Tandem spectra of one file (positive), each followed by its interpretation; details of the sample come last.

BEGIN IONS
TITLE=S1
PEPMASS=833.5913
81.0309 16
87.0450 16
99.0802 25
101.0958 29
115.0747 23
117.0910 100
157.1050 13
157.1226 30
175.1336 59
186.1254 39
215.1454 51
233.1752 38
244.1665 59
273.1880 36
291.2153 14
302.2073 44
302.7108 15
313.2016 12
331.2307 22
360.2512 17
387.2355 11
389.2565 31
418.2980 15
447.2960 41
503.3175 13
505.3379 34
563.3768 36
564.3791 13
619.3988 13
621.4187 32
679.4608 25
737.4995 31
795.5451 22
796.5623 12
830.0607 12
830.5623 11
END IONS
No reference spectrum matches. No confident formula. Low-mass fragments fit 157.1226 C9H17O2+, 117.0910 C6H13O2+. RT = 538 s

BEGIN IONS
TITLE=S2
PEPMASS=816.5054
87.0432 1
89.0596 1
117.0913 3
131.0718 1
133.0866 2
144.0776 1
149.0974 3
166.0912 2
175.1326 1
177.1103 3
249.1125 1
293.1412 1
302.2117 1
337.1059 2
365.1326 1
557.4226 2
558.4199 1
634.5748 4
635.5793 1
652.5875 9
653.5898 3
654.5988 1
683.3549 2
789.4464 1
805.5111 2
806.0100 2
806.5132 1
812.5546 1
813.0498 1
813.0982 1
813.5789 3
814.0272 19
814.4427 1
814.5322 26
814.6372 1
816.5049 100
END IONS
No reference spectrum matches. No confident formula. Low-mass fragments fit 133.0866 C6H13O3+, 117.0913 C6H13O2+. RT = 538 s

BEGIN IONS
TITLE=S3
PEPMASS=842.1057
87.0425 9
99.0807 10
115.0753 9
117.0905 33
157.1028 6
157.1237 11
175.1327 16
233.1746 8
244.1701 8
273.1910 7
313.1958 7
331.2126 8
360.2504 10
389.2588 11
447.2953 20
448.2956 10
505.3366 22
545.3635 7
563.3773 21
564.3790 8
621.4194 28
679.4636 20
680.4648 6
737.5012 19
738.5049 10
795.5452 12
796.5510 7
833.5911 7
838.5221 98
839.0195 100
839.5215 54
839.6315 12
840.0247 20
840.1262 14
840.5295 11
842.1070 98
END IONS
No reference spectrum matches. No confident formula. Low-mass fragments fit 115.0753 C6H11O2+, 99.0807 C6H11O+. RT = 538 s

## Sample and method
Sample origin: Homo sapiens
Acquired on: maXis
Sample: material: feces
Project: Danone fermentation study
MassIVE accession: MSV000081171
